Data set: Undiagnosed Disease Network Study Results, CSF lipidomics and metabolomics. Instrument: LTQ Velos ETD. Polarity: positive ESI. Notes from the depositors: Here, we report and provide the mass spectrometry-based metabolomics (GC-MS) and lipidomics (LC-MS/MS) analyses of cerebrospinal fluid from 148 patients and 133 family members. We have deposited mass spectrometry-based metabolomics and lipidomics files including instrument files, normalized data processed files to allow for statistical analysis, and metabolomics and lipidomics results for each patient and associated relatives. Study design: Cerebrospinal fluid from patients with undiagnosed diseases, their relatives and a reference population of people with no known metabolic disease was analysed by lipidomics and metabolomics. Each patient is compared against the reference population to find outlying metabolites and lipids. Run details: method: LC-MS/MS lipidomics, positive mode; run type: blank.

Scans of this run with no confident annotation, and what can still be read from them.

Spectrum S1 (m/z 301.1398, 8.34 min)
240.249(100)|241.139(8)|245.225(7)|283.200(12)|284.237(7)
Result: Ion formula probably C16H22NaO4+. Another ion of the same compound would help confirm this.

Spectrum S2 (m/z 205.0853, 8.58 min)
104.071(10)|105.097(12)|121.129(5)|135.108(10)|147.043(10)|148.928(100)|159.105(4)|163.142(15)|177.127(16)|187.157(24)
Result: Ion formula probably C12H13O3+. This scan alone may not settle the call. Much of the strong signal is not assigned to this ion.

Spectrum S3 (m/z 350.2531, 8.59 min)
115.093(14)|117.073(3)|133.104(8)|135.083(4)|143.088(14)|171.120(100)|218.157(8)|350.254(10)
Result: Tentative formulas, best first: C21H36NOS+ (score 0.60, explains 82%). Top candidate: [M+H]+ of C21H35NOS. If C21H36NOS+: peaks explained: 218.157 C11H24NOS+, 171.120 C10H19S+, 143.088 C8H15S+, 133.104 C7H17S+.

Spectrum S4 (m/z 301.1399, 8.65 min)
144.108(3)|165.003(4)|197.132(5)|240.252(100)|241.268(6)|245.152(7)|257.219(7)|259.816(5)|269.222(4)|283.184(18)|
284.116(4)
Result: Ion formula probably C16H22NaO4+. This scan alone may not settle the call.

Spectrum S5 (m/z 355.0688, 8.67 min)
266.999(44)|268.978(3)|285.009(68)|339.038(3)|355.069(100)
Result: Reads as siloxane background ion.

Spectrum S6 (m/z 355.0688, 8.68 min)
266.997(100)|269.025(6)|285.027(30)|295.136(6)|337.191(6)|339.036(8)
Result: Reads as siloxane background ion. This scan alone may not settle the call.

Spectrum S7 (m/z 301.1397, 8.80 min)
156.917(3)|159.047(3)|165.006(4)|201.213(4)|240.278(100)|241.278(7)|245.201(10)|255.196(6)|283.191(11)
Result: Ion formula probably C16H22NaO4+. This scan alone may not settle the call.

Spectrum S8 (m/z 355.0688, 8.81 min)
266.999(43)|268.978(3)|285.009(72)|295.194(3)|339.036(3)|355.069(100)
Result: Reads as siloxane background ion.

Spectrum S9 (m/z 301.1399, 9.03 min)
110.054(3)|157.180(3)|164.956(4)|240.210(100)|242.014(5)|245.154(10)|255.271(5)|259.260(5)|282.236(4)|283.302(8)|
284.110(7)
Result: Ion formula C16H22NaO4+; adduct and structure open. Another ion of the same compound would help confirm this.

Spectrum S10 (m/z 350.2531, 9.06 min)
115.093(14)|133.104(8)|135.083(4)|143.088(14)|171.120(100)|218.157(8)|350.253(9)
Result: Tentative formulas, best first: C21H36NOS+ (score 0.54, explains 82%). Top candidate: [M+H]+ of C21H35NOS. If C21H36NOS+: fragments: 218.157 C11H24NOS+, 171.120 C10H19S+, 143.088 C8H15S+, 133.104 C7H17S+.

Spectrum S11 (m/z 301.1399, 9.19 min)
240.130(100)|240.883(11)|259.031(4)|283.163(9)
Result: Ion formula C16H22NaO4+; adduct and structure open. Another ion of the same compound would help confirm this.

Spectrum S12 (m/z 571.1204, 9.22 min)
133.086(5)|164.929(1)|177.113(2)|184.034(2)|185.042(2) (C12H9S+)|200.029(2)|214.998(1)|227.201(2)|230.994(1) (C12H7OS2+)|260.065(6)|
261.073(3) (C18H13S+)|262.081(13)|293.045(13)|309.040(29)|343.131(2)|387.084(1)|445.108(4)|446.115(7)|462.111(4)|476.068(3)|
493.072(3)|554.118(26)|555.123(1)|571.121(100) (precursor)
Result: Ion formula probably C36H27OS3+.
Possible structures for C36H26OS3 [M+H]+ (probability): O=S(c1ccc(-c2ccc(Sc3ccccc3)cc2)cc1)c1ccc(-c2ccc(Sc3ccccc3)cc2)cc1 (in silico) (15%) | something else (85%)

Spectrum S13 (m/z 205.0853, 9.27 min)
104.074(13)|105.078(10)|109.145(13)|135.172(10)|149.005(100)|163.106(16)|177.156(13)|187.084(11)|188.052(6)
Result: Ion formula probably C12H13O3+. This scan alone may not settle the call. Much of the strong signal is not assigned to this ion.

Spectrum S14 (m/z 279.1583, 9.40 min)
149.023(100) (C8H5O3+)
Result: Ion C16H23O4+, likely [M+H]+ of C16H22O4; structure open. Class: Benzene and substituted derivatives.
Possible structures for C16H22O4 [M+H]+ (probability): Diisobutyl phthalate, CC(C)COC(=O)c1ccccc1C(=O)OCC(C)C (30%) | Dibutyl phthalate, CCCCOC(=O)c1ccccc1C(=O)OCCCC (5%) | Octyl hydrogen phthalate, CCCCCCCCOC(=O)c1ccccc1C(=O)O (5%) | something else (60%)

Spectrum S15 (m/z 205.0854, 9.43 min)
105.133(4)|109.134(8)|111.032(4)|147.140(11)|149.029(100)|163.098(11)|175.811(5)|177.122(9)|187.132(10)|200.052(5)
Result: Ion formula C12H13O3+; adduct and structure open. This scan alone may not settle the call. Much of the strong signal is not assigned to this ion.

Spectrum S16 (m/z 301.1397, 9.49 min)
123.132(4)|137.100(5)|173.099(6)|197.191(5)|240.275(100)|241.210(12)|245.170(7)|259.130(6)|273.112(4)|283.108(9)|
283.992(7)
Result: Ion formula C16H22NaO4+; adduct and structure open. Another ion of the same compound would help confirm this.

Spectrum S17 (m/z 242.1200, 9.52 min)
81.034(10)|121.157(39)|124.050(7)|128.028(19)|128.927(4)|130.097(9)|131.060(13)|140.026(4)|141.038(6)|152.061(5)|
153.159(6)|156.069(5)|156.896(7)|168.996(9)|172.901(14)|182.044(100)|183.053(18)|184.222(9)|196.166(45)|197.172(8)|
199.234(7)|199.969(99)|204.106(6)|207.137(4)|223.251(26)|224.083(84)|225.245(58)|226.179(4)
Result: By mass alone: 81.034 C5H5O+.

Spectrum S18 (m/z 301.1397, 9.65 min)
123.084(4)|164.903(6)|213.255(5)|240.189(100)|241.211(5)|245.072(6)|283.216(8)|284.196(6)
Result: Ion formula C16H22NaO4+; adduct and structure open. Another ion of the same compound would help confirm this.

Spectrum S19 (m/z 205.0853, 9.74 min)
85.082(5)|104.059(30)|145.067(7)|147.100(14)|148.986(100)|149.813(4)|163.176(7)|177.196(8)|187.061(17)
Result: Ion formula probably C12H13O3+. This scan alone may not settle the call. Much of the strong signal is not assigned to this ion.
